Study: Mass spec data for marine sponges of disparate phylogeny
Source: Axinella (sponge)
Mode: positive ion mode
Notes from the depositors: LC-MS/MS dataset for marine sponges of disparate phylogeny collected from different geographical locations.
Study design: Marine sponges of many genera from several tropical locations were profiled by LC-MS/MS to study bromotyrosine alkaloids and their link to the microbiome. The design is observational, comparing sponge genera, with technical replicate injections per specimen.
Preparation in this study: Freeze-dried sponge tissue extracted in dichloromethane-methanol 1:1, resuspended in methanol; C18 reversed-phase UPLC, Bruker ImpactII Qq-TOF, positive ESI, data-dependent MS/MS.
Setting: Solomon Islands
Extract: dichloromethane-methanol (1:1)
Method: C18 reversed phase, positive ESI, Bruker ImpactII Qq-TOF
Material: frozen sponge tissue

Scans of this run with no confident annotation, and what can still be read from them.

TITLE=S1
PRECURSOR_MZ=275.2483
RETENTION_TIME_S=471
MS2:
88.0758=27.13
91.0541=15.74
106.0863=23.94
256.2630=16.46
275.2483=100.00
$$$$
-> Best ion formula, uncertain: C18H31N2+. This ion alone may not settle the call.

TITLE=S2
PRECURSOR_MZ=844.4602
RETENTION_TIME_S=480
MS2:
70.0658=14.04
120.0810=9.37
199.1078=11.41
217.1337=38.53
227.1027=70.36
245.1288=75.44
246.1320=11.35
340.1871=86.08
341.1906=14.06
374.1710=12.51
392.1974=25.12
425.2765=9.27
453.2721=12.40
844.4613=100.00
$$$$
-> Small ions: 120.0810 C8H10N+, 70.0658 C4H8N+. Possible markers: 70.0658 (proline immonium).

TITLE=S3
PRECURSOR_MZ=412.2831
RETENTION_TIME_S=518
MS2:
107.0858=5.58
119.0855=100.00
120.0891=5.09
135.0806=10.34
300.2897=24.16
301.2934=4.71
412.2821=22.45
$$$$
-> Small ions: 107.0858 C8H11+. Ranked ion formulas (unconfirmed): C21H38N3O5+ (94% of fragment height).

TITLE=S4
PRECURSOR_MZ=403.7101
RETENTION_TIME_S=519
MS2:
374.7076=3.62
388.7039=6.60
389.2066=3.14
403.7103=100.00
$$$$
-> Reads as inorganic or metal-containing ion.

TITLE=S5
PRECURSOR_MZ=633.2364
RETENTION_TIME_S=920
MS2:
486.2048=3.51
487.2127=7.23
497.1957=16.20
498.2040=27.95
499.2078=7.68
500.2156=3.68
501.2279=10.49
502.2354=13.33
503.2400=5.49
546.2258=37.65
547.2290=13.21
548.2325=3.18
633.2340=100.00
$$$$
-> Ranked ion formulas (unconfirmed): C35H37O11+ (95% of fragment height).

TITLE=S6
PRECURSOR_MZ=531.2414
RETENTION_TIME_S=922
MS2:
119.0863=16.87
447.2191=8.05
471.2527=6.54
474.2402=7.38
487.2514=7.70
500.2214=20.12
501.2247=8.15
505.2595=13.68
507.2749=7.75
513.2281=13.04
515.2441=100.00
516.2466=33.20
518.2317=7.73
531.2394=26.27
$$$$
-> Neutral losses: H2O to 513.2281. Small ions: 119.0863 C9H11+.

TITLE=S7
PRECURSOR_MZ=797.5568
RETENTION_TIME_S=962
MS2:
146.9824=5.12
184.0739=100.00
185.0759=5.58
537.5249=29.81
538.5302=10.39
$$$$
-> A weak lead: PC 36:5;O, C44H78NO9P, [M+H]+. What was isolated is the M+1 isotope of that ion.

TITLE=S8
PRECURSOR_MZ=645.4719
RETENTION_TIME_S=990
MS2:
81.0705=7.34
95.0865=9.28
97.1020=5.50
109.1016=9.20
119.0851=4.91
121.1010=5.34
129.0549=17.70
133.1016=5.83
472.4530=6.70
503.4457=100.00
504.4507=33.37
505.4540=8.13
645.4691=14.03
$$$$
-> Best ion formula, uncertain: C37H66NaO7+.

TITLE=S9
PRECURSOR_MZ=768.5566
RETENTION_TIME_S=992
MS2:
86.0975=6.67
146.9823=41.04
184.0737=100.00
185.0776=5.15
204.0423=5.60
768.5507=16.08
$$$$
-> Fragment formulas: 204.0423 C7H11NO4P+, 184.0737 C5H15NO4P+, 86.0975 C5H12N+. Best ion formula, uncertain: C43H79NO8P+.

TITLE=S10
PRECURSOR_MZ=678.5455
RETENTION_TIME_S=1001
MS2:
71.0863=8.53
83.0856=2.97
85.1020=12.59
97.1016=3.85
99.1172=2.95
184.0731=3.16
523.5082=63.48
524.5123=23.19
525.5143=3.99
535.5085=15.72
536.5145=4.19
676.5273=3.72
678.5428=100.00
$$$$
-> Small ions: 97.1016 C7H13+, 85.1020 C6H13+, 71.0863 C5H11+. Ranked ion formulas (unconfirmed): C37H77NO7P+ (100% of fragment height); C44H72NO4+ (100% of fragment height).

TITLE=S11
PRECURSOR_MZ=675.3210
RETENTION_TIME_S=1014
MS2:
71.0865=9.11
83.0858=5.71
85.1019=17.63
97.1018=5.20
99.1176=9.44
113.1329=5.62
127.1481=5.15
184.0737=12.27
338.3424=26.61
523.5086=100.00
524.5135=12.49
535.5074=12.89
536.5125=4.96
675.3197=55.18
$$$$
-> Small ions: 127.1481 C9H19+, 113.1329 C8H17+, 99.1176 C7H15+, 97.1018 C7H13+, 85.1019 C6H13+, 83.0858 C6H11+, 71.0865 C5H11+.

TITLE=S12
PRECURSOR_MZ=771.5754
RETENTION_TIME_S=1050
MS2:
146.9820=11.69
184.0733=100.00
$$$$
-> Best ion formula, uncertain: C43H81NO8P+.

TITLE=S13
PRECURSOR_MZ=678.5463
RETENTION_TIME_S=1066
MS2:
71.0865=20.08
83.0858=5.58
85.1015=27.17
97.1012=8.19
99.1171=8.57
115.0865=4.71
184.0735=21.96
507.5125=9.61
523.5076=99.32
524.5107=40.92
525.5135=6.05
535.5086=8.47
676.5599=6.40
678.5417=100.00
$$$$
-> Small ions: 99.1171 C7H15+, 97.1012 C7H13+, 85.1015 C6H13+, 83.0858 C6H11+, 71.0865 C5H11+. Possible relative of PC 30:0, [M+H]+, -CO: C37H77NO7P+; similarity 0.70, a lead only.

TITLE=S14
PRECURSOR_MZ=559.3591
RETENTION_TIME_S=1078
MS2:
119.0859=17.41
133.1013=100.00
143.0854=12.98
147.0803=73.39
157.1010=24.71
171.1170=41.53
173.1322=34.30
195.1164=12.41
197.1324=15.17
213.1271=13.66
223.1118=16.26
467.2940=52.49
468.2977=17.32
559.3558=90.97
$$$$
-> Best ion formula, uncertain: C40H47O2+.

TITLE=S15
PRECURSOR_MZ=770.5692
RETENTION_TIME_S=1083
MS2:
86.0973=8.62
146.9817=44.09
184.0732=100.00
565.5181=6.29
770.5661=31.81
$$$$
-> Best ion formula, uncertain: C41H82NNaO8P+. This ion alone may not settle the call.

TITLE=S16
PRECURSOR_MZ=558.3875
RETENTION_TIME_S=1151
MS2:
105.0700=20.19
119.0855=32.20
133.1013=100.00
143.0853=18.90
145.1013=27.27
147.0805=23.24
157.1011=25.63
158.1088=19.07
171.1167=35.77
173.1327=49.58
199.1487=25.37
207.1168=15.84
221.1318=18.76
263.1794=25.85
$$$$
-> Small ions: 145.1013 C11H13+, 133.1013 C10H13+, 105.0700 C8H9+.

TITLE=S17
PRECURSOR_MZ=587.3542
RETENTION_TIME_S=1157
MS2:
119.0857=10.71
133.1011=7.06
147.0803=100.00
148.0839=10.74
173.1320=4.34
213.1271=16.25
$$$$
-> Small ions: 119.0857 C9H11+. Ranked ion formulas (unconfirmed): C29H51N2O10+ (100% of fragment height).

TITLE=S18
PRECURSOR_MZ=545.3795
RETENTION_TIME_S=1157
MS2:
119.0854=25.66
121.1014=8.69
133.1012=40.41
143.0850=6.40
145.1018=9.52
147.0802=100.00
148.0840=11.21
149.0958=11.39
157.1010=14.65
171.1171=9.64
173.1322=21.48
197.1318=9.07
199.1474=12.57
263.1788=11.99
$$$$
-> Small ions: 171.1171 C13H15+, 145.1018 C11H13+, 121.1014 C9H13+. Ranked ion formulas (unconfirmed): C40H49O+ (95% of fragment height); C28H53N2O8+ (100% of fragment height).

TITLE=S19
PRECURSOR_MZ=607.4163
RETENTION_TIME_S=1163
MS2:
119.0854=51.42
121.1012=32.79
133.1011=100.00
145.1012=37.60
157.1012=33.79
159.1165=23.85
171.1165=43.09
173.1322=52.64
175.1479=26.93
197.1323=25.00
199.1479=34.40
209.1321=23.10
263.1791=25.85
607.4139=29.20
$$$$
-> Assigned ions: 173.1322 C13H17+, 133.1011 C10H13+, 119.0854 C9H11+. Best ion formula, uncertain: C42H55O3+.

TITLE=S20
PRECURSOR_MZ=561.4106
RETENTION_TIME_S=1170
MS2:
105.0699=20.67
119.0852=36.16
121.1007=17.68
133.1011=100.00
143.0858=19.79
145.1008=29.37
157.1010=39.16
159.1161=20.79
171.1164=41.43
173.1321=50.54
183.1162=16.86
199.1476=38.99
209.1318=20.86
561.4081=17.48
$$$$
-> Fragment formulas: 199.1476 C15H19+, 173.1321 C13H17+, 171.1164 C13H15+, 157.1010 C12H13+, 133.1011 C10H13+, 119.0852 C9H11+. Best ion formula, uncertain: C41H53O+.

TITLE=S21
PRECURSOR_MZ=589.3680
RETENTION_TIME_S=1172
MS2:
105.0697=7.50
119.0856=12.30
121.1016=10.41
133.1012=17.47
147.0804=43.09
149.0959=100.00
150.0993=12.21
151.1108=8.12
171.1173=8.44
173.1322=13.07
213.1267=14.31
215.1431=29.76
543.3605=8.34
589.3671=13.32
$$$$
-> Small ions: 171.1173 C13H15+, 121.1016 C9H13+, 119.0856 C9H11+. Ranked ion formulas (unconfirmed): C41H49O3+ (95% of fragment height); C29H53N2O10+ (100% of fragment height).

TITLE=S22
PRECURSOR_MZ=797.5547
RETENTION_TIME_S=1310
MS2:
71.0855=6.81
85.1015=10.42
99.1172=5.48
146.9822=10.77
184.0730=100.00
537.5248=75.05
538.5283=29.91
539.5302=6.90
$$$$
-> Small ions: 99.1172 C7H15+, 85.1015 C6H13+, 71.0855 C5H11+.

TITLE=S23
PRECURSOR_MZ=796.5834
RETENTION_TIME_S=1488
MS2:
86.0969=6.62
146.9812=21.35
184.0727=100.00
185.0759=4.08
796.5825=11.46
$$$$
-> Likely formula C45H82NO8P ([M+H]+, ion C45H83NO8P+). Likely class: Glycerophospholipids. A better scan would help confirm this.

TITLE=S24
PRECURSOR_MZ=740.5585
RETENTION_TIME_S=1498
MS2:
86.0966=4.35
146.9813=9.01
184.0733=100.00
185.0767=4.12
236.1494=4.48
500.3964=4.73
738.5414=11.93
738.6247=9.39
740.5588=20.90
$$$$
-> Best ion formula, uncertain: C42H79NO7P+. This ion alone may not settle the call.
